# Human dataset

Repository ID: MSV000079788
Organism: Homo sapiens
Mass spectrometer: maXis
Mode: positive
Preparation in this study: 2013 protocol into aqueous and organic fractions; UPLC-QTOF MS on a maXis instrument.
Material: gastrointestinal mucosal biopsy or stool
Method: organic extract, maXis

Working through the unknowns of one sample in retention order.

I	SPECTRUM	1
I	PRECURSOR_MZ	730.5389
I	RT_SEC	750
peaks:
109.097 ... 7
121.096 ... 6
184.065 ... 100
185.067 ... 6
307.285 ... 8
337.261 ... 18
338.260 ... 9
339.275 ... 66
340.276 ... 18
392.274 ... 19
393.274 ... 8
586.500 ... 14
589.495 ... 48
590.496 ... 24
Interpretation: Tentative composition C40H77NO8P+. A better scan would help confirm this.
Peaks:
  589.495 C34H70O5P+

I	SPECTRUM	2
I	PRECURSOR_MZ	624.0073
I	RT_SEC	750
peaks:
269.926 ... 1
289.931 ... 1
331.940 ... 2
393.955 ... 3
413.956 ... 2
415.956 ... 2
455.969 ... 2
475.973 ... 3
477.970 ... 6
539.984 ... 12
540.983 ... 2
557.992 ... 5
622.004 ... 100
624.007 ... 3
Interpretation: Likely inorganic or metal-containing ion.

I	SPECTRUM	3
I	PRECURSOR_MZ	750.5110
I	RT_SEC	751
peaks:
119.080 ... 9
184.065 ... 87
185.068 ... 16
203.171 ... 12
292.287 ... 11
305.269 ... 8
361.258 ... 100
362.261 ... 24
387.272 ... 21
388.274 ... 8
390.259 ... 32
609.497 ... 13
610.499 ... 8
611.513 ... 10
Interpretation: Low-mass fragments fit 119.080 C4H11N2O2+. Formula: undetermined. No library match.

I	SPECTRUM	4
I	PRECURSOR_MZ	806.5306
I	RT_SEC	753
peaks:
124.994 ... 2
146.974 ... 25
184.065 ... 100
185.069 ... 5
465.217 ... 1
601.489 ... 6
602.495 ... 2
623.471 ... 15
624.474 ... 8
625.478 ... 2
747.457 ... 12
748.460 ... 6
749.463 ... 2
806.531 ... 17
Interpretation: Tentative composition C43H78NNaO9P+.
Peaks:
  806.531 precursor
  747.457 C40H69NaO9P+

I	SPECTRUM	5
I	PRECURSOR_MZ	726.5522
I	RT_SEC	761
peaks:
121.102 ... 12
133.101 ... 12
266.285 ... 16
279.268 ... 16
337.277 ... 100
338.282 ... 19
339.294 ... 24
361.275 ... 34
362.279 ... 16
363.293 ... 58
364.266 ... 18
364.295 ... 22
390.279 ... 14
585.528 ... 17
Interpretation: Tentative composition C41H76NO9+. A better scan would help confirm this.
Peaks:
  390.279 C27H36NO+
  364.266 C18H38NO6+
  279.268 C19H35O+
  266.285 C18H36N+
  133.101 C10H13+
  121.102 C9H13+

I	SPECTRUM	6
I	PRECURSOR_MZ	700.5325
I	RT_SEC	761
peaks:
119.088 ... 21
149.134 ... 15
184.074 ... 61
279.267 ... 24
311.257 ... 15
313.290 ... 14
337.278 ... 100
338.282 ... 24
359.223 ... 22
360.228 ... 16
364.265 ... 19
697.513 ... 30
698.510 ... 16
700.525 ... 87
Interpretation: C39H75NO7P+; most likely C39H74NO7P as [M+H]+. No structure assigned. A better scan would help confirm this.
Peaks:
  700.525 precursor
  364.265 C25H34NO+
  359.223 C22H31O4+
  313.290 C23H37+
  311.257 C19H35O3+
  279.267 C19H35O+

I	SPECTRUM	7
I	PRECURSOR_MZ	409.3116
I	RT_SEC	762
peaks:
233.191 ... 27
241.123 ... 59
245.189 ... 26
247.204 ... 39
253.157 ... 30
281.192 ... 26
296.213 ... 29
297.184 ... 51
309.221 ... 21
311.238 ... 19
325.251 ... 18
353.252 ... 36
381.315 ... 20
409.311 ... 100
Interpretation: Mass differences fit CO to 381.315. Tentative formulas, best first: C28H41O2+ 0.12. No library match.

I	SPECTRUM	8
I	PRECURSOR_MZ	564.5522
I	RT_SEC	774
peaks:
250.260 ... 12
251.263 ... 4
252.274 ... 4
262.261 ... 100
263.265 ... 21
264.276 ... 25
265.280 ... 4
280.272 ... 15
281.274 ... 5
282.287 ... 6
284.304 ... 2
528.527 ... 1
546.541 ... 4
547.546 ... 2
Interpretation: Formula: undetermined. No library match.

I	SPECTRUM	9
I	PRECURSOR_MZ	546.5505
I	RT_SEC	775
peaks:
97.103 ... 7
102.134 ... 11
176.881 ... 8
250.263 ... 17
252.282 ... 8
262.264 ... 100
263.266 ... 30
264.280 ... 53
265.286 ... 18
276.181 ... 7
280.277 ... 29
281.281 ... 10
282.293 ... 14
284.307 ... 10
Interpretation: Formula: undetermined. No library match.

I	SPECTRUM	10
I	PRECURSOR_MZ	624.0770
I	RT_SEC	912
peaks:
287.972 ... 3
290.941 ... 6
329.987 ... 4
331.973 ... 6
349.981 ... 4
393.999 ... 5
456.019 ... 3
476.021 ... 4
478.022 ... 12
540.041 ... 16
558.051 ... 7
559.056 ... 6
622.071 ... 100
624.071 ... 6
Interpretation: Mass differences fit C6H10O4 to 478.022. Tentative formulas, best first: C17H28N3O18P2+ 0.15. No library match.

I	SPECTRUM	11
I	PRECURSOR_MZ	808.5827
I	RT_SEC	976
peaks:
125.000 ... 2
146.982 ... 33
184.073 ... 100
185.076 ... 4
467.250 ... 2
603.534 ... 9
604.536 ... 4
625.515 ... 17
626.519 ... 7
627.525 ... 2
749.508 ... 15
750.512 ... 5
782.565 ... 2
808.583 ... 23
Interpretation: Tentative composition C44H84NNaO8P+. Another ion of the same compound would help confirm this.
Peaks:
  808.583 precursor
  749.508 C41H75NaO8P+
  146.982 C2H5NaO4P+

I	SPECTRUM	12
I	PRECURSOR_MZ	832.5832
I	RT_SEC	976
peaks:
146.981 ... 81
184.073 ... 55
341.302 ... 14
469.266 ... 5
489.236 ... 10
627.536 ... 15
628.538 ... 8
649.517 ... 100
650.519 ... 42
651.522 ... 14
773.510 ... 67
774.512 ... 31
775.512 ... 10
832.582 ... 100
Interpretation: Tentative composition C46H84NNaO8P+. Likely class: Glycerophospholipids.
Peaks:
  832.582 precursor
  773.510 C43H75NaO8P+
  627.536 C41H71O4+
  489.236 C25H39NaO6P+
  341.302 C21H41O3+
  146.981 C2H5NaO4P+
